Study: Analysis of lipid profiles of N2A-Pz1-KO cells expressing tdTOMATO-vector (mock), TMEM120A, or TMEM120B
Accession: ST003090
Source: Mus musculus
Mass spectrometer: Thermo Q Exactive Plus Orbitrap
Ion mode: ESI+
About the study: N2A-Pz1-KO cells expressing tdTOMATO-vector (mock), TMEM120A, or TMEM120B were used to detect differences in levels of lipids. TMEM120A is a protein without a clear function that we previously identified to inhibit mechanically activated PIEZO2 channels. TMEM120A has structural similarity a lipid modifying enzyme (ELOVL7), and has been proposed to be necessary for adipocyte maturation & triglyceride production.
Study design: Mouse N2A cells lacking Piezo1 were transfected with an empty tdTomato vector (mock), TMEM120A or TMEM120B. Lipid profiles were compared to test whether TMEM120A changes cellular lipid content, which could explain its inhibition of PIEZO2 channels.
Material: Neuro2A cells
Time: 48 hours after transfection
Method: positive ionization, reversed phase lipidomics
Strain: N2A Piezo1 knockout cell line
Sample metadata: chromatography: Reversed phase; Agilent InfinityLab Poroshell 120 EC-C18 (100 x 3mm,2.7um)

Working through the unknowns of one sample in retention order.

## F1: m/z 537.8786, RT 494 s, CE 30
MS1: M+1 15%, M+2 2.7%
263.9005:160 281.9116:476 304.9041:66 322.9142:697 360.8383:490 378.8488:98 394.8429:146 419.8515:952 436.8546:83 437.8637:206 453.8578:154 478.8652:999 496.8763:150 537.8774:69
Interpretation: Reads as inorganic or metal-containing ion.

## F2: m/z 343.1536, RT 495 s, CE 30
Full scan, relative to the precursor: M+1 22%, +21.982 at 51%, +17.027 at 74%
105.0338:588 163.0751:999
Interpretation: Ion C20H23O5+, likely [M+H]+ of C20H22O5; structure open.
Assigned peaks: 163.0751 C10H11O2+; 105.0338 C7H5O+
Candidates for C20H22O5 [M+H]+, with the chance of each: 3-(3-benzoyloxypropoxy)propyl benzoate, O=C(OCCCOCCCOC(=O)c1ccccc1)c1ccccc1 13%; 2-(2-benzoyloxypropoxy)propyl benzoate, CC(COC(=O)c1ccccc1)OCC(C)OC(=O)c1ccccc1 12%; Di(propylene glycol) dibenzoate, CC(COCC(C)OC(=O)c1ccccc1)OC(=O)c1ccccc1 11%; other 64%

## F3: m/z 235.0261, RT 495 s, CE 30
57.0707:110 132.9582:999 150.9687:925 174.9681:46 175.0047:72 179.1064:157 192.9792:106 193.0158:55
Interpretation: Reads as inorganic or metal-containing ion. The spectrum may be mixed.

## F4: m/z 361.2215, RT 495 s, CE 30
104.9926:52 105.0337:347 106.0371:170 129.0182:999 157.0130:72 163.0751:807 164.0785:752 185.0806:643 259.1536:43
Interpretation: [M+H]+ of C18H32O7; best candidate, uncertain: Tributyl citrate, CCCCOC(=O)CC(O)(CC(=O)OCCCC)C(=O)OCCCC. The spectrum may be mixed.
Assigned peaks: 185.0806 C9H13O4+; 163.0751 C10H11O2+; 157.0130 C6H5O5+; 129.0182 C5H5O4+; 105.0337 C7H5O+
Candidates for C18H32O7 [M+H]+, with the chance of each: Tributyl citrate, CCCCOC(=O)CC(O)(CC(=O)OCCCC)C(=O)OCCCC 52%; tris(2-methylpropyl) 2-hydroxypropane-1,2,3-tricarboxylate, CC(C)COC(=O)CC(O)(CC(=O)OCC(C)C)C(=O)OCC(C)C 10%; dibutyl 2-(1-butylperoxyethenyl)-2-hydroxybutanedioate, C=C(OOCCCC)C(O)(CC(=O)OCCCC)C(=O)OCCCC 10%; CCCCOC(=O)CC(O)(CC(=O)OCC(C)C)C(=O)OCC(C)C 4%; CCCCOC(=O)CC(O)(CC(=O)OCC(C)C)C(=O)OCCCC 3%; other 21%

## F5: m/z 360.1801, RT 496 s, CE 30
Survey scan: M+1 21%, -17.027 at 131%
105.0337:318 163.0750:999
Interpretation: Tentatively Di(propylene glycol) dibenzoate, CC(COCC(C)OC(=O)c1ccccc1)OC(=O)c1ccccc1 or a related isomer (C20H22O5, [M+NH4]+).
Assigned peaks: 163.0750 C10H11O2+; 105.0337 C7H5O+
Candidates for C20H22O5 [M+NH4]+, with the chance of each: Di(propylene glycol) dibenzoate, CC(COCC(C)OC(=O)c1ccccc1)OC(=O)c1ccccc1 34%; 2-(2-benzoyloxypropoxy)propyl benzoate, CC(COC(=O)c1ccccc1)OCC(C)OC(=O)c1ccccc1 16%; 3-(3-benzoyloxypropoxy)propyl benzoate, O=C(OCCCOCCCOC(=O)c1ccccc1)c1ccccc1 8%; 2-(1-benzoyloxypropan-2-yloxy)propyl benzoate, CC(COC(=O)c1ccccc1)OC(C)COC(=O)c1ccccc1 3%; other 39%

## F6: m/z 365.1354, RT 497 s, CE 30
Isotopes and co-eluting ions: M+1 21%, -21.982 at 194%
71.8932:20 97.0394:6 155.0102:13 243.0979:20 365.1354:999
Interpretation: The ion is C20H22NaO5+. This ion alone may not settle the call.

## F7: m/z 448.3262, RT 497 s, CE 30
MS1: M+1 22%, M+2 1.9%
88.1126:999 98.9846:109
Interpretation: Fragments with one fitting formula: 88.1126 C5H14N+. Ranked ion formulas (unconfirmed): C23H46NO7+ (43% of fragment height). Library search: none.

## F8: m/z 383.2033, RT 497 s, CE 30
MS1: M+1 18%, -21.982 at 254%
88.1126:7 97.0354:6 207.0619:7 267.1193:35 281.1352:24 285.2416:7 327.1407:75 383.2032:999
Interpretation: The ion is C18H32NaO7+. A better scan would help confirm this.

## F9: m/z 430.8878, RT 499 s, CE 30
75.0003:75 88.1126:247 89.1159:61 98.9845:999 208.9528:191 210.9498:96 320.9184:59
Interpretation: Reads as inorganic or metal-containing ion. The spectrum may be mixed.

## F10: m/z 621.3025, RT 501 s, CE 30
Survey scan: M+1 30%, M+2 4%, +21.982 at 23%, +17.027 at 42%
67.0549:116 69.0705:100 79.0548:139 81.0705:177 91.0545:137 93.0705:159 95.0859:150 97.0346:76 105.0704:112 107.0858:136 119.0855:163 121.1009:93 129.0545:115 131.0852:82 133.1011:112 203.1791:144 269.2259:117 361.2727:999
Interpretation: The ion is C29H50O12P+. Likely class: Glycerophospholipids.
Assigned peaks: 203.1791 C15H23+; 133.1011 C10H13+; 131.0852 C10H11+; 129.0545 C6H9O3+; 121.1009 C9H13+; 119.0855 C9H11+; 107.0858 C8H11+; 105.0704 C8H9+; 95.0859 C7H11+; 93.0705 C7H9+; 91.0545 C7H7+; 81.0705 C6H9+; 79.0548 C6H7+; 69.0705 C5H9+; 67.0549 C5H7+

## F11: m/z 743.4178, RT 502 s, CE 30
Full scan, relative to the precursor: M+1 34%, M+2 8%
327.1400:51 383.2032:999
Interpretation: The ion is C36H64NaO14+. This ion alone may not settle the call.

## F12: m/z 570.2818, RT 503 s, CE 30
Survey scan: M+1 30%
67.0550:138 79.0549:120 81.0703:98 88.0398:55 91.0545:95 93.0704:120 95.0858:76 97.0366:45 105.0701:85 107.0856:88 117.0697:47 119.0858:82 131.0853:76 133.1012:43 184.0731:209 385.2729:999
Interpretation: Ion formula probably C28H45NO9P+.

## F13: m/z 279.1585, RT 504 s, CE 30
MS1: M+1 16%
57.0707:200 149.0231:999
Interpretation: Ion C16H23O4+, likely [M+H]+ of C16H22O4; structure open. Likely class: Benzene and substituted derivatives.
Assigned peaks: 149.0231 C8H5O3+; 57.0707 C4H9+
Candidates for C16H22O4 [M+H]+, with the chance of each: Dibutyl phthalate, CCCCOC(=O)c1ccccc1C(=O)OCCCC 30%; Diisobutyl phthalate, CC(C)COC(=O)c1ccccc1C(=O)OCC(C)C 11%; other 59%

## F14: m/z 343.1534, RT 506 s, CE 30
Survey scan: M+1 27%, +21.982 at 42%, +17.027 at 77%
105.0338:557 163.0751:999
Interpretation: Ion C20H23O5+, likely [M+H]+ of C20H22O5; structure open.
Assigned peaks: 163.0751 C10H11O2+; 105.0338 C7H5O+
Candidates for C20H22O5 [M+H]+, with the chance of each: 3-(3-benzoyloxypropoxy)propyl benzoate, O=C(OCCCOCCCOC(=O)c1ccccc1)c1ccccc1 13%; 2-(2-benzoyloxypropoxy)propyl benzoate, CC(COC(=O)c1ccccc1)OCC(C)OC(=O)c1ccccc1 12%; Di(propylene glycol) dibenzoate, CC(COCC(C)OC(=O)c1ccccc1)OC(=O)c1ccccc1 11%; other 64%

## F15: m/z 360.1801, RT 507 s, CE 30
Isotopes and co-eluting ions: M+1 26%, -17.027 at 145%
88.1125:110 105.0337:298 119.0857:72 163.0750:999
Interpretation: [M+NH4]+ of C20H22O5; best candidate, uncertain: Di(propylene glycol) dibenzoate, CC(COCC(C)OC(=O)c1ccccc1)OC(=O)c1ccccc1. Likely class: Benzene and substituted derivatives.
Assigned peaks: 163.0750 C10H11O2+; 119.0857 C9H11+; 105.0337 C7H5O+
Candidates for C20H22O5 [M+NH4]+, with the chance of each: Di(propylene glycol) dibenzoate, CC(COCC(C)OC(=O)c1ccccc1)OC(=O)c1ccccc1 50%; 2-(2-benzoyloxypropoxy)propyl benzoate, CC(COC(=O)c1ccccc1)OCC(C)OC(=O)c1ccccc1 20%; 2-(1-benzoyloxypropan-2-yloxy)propyl benzoate, CC(COC(=O)c1ccccc1)OC(C)COC(=O)c1ccccc1 11%; 3-(3-benzoyloxypropoxy)propyl benzoate, O=C(OCCCOCCCOC(=O)c1ccccc1)c1ccccc1 5%; other 14%

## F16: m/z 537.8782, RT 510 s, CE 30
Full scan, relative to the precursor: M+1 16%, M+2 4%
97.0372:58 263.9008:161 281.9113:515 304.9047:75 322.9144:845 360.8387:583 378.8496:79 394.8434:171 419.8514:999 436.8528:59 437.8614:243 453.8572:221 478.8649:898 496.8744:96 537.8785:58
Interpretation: Reads as inorganic or metal-containing ion.

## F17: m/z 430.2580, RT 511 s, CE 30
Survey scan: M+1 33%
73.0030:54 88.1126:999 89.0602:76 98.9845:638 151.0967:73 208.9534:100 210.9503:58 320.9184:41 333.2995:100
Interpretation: Ion formula probably C25H36NO5+. The call may need more than this one scan.
Assigned peaks: 151.0967 C6H15O4+; 88.1126 C5H14N+

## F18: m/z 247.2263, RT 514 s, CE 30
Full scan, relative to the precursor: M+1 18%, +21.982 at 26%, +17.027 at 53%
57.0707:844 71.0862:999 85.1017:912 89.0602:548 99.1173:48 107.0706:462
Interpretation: Tentatively 2-(2-decoxyethoxy)ethanol, CCCCCCCCCCOCCOCCO or a related isomer (C14H30O3, [M+H]+).
Assigned peaks: 107.0706 C4H11O3+; 99.1173 C7H15+; 85.1017 C6H13+; 71.0862 C5H11+; 57.0707 C4H9+
Candidates for C14H30O3 [M+H]+, with the chance of each: 2-(2-decoxyethoxy)ethanol, CCCCCCCCCCOCCOCCO 69%; other 31%

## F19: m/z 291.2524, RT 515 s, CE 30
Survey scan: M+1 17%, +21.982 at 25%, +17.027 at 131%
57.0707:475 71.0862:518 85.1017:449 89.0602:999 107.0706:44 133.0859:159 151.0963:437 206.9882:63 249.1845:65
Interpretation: Tentatively 2-[2-(2-decoxyethoxy)ethoxy]ethanol, CCCCCCCCCCOCCOCCOCCO or a related isomer (C16H34O4, [M+H]+).
Assigned peaks: 151.0963 C6H15O4+; 107.0706 C4H11O3+; 85.1017 C6H13+; 71.0862 C5H11+; 57.0707 C4H9+
Candidates for C16H34O4 [M+H]+, with the chance of each: 2-[2-(2-decoxyethoxy)ethoxy]ethanol, CCCCCCCCCCOCCOCCOCCO 53%; 2-[2-(2-decan-2-yloxyethoxy)ethoxy]ethanol, CCCCCCCCC(C)OCCOCCOCCO 4%; other 43%

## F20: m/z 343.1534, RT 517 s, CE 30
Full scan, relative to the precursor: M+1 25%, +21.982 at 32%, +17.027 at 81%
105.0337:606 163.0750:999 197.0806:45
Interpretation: [M+H]+ of C20H22O5; probably Di(propylene glycol) dibenzoate, CC(COCC(C)OC(=O)c1ccccc1)OC(=O)c1ccccc1 or a near isomer. Likely class: Benzene and substituted derivatives.
Assigned peaks: 197.0806 C10H13O4+; 163.0750 C10H11O2+; 105.0337 C7H5O+
Candidates for C20H22O5 [M+H]+, with the chance of each: Di(propylene glycol) dibenzoate, CC(COCC(C)OC(=O)c1ccccc1)OC(=O)c1ccccc1 34%; 2-(2-benzoyloxypropoxy)propyl benzoate, CC(COC(=O)c1ccccc1)OCC(C)OC(=O)c1ccccc1 11%; 3-(3-benzoyloxypropoxy)propyl benzoate, O=C(OCCCOCCCOC(=O)c1ccccc1)c1ccccc1 10%; 2-(1-benzoyloxypropan-2-yloxy)propyl benzoate, CC(COC(=O)c1ccccc1)OC(C)COC(=O)c1ccccc1 9%; other 36%

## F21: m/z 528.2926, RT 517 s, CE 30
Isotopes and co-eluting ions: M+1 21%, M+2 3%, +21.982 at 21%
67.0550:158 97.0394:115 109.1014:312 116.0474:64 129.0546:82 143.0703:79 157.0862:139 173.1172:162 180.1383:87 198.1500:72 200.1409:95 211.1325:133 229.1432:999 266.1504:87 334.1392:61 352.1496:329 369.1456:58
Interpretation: Ion formula probably C23H47NO10P+.
Assigned peaks: 229.1432 C12H21O4+; 211.1325 C12H19O3+; 198.1500 C11H20NO2+; 180.1383 C11H18NO+; 173.1172 C9H17O3+; 157.0862 C8H13O3+; 143.0703 C7H11O3+; 129.0546 C6H9O3+; 109.1014 C8H13+; 67.0550 C5H7+

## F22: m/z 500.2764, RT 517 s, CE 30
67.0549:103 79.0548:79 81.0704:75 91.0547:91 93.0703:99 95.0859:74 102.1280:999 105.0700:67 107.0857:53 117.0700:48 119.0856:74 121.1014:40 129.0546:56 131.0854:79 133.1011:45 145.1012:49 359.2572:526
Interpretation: Probably LPE 20:5, C25H42NO7P, as [M+H]+. The spectrum may be mixed.
Assigned peaks: 145.1012 C11H13+; 133.1011 C10H13+; 131.0854 C10H11+; 129.0546 C6H9O3+; 121.1014 C9H13+; 119.0856 C9H11+; 117.0700 C9H9+; 107.0857 C8H11+; 105.0700 C8H9+; 102.1280 C6H16N+; 95.0859 C7H11+; 93.0703 C7H9+; 91.0547 C7H7+; 81.0704 C6H9+; 79.0548 C6H7+; 67.0549 C5H7+

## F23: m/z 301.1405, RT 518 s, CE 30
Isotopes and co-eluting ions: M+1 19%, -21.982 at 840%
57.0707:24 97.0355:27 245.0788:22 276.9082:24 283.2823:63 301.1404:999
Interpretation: Ion formula probably C16H22NaO4+.

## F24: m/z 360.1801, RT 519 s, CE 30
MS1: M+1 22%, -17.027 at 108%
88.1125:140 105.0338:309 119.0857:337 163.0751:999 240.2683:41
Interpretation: Tentatively Di(propylene glycol) dibenzoate, CC(COCC(C)OC(=O)c1ccccc1)OC(=O)c1ccccc1 or a related isomer (C20H22O5, [M+NH4]+).
Assigned peaks: 163.0751 C10H11O2+; 119.0857 C9H11+; 105.0338 C7H5O+
Candidates for C20H22O5 [M+NH4]+, with the chance of each: Di(propylene glycol) dibenzoate, CC(COCC(C)OC(=O)c1ccccc1)OC(=O)c1ccccc1 48%; 2-(2-benzoyloxypropoxy)propyl benzoate, CC(COC(=O)c1ccccc1)OCC(C)OC(=O)c1ccccc1 20%; 2-(1-benzoyloxypropan-2-yloxy)propyl benzoate, CC(COC(=O)c1ccccc1)OC(C)COC(=O)c1ccccc1 11%; 3-(3-benzoyloxypropoxy)propyl benzoate, O=C(OCCCOCCCOC(=O)c1ccccc1)c1ccccc1 5%; other 16%

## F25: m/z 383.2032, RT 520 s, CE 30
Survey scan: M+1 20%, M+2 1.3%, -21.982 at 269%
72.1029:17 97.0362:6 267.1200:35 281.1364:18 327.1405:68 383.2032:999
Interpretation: The ion is C18H32NaO7+. A better scan would help confirm this.
